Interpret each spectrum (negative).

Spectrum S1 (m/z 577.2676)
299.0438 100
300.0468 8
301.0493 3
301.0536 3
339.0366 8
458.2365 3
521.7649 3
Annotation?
A weak lead: SQMG 16:0, C25H48O11S, [M+Na-2H]-. This ion alone may not settle the call. Retention time: 7.1 min.
Peak assignments: 339.0366 C9H16NaO10S-; 299.0438 C9H15O9S-

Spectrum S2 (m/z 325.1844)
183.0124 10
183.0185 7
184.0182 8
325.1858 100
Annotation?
The ion is C18H29O3S-. This scan alone may not settle the call. Retention time: 7.1 min.

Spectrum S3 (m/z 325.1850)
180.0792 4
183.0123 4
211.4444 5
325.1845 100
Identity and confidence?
C18H29O3S-; most likely C18H30O3S as [M-H]-. No structure assigned. This scan alone may not settle the call. Retention time: 7.2 min.
Ranked candidates for C18H30O3S [M-H]-: 0.17 4-dodecan-3-ylbenzenesulfonic acid, CCCCCCCCCC(CC)c1ccc(S(=O)(=O)O)cc1; 0.07 4-dodecan-2-ylbenzenesulfonic acid, CCCCCCCCCCC(C)c1ccc(S(=O)(=O)O)cc1; 0.05 Dodecylbenzenesulfonic acid, CCCCCCCCCCCCc1ccc(S(=O)(=O)O)cc1; 0.71 not listed
Peak assignments: 325.1845 precursor; 183.0123 C8H7O3S-; 180.0792 C10H12O3-•

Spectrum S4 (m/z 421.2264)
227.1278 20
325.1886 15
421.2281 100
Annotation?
Best ion formula, uncertain: C20H37O7S-. This scan alone may not settle the call. Retention time: 7.2 min.

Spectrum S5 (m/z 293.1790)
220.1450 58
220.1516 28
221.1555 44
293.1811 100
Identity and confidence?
The ion is C14H29O4S-. This scan alone may not settle the call. Retention time: 7.2 min.

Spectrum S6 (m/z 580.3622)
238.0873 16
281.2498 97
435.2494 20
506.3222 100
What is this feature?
Best ion formula, uncertain: C28H55NO9P-. Retention time: 7.8 min.

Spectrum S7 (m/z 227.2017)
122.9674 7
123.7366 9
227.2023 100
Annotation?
The ion is C14H27O2-. This scan alone may not settle the call. Retention time: 8.0 min.

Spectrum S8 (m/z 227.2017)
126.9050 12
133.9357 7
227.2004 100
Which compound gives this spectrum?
The ion is C14H27O2-. This scan alone may not settle the call. Retention time: 8.0 min.

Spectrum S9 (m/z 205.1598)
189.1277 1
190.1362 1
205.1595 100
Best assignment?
Tentatively 2,4-di-tert-Butylphenol, CC(C)(C)c1ccc(O)c(C(C)(C)C)c1 (C14H22O, [M-H]-). Class: Benzene and substituted derivatives. Retention time: 8.3 min.
Ranked candidates for C14H22O [M-H]-: 0.54 2,4-di-tert-Butylphenol, CC(C)(C)c1ccc(O)c(C(C)(C)C)c1; 0.09 2,6-Di-tert-butylphenol, CC(C)(C)c1cccc(C(C)(C)C)c1O; 0.06 2,5-Di-tert-butylphenol, CC(C)(C)c1ccc(C(C)(C)C)c(O)c1; 0.31 not listed
Peak assignments: 205.1595 precursor; 190.1362 C13H18O-•; 189.1277 C13H17O-

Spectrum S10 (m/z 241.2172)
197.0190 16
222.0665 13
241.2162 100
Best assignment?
Best ion formula, uncertain: C15H29O2-. This scan alone may not settle the call. Retention time: 8.4 min.

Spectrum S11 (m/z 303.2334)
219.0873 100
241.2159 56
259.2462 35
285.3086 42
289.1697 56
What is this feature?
Best ion formula, uncertain: C20H31O2-. Much of the strong signal is not assigned to this ion. Retention time: 8.4 min.

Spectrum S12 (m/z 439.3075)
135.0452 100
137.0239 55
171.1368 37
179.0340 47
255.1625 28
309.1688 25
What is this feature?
The ion is C25H43O6-. This scan alone may not settle the call. Retention time: 8.5 min.
Ranked candidates for C25H44O6 [M-H]-: 0.22 C=C(CC(CCC(=O)OCC(CC)CCCC)C(=O)OCC(CC)CCCC)C(=O)O; 0.78 not listed
Peak assignments: 137.0239 C7H5O3-; 135.0452 C8H7O2-

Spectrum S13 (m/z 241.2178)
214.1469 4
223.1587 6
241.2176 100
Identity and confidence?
The ion is C15H29O2-. This scan alone may not settle the call. Retention time: 8.5 min.

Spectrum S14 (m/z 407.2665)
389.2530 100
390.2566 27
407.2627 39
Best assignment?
Best ion formula, uncertain: C20H39O8-. This scan alone may not settle the call. Retention time: 8.5 min.

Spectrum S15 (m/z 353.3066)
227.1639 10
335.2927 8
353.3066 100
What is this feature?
The ion is C22H41O3-. This scan alone may not settle the call. Retention time: 8.5 min.

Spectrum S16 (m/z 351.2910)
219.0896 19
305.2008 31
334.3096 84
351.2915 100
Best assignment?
Best ion formula, uncertain: C22H39O3-. This scan alone may not settle the call. Much of the strong signal is not assigned to this ion. Retention time: 8.7 min.

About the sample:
Organism: Asparagopsis taxiformis
Instrument: Bruker timsTOF
Run details: time: Summer; sampling year: 2022; material: gametophyte thalli; temp: 24
Study: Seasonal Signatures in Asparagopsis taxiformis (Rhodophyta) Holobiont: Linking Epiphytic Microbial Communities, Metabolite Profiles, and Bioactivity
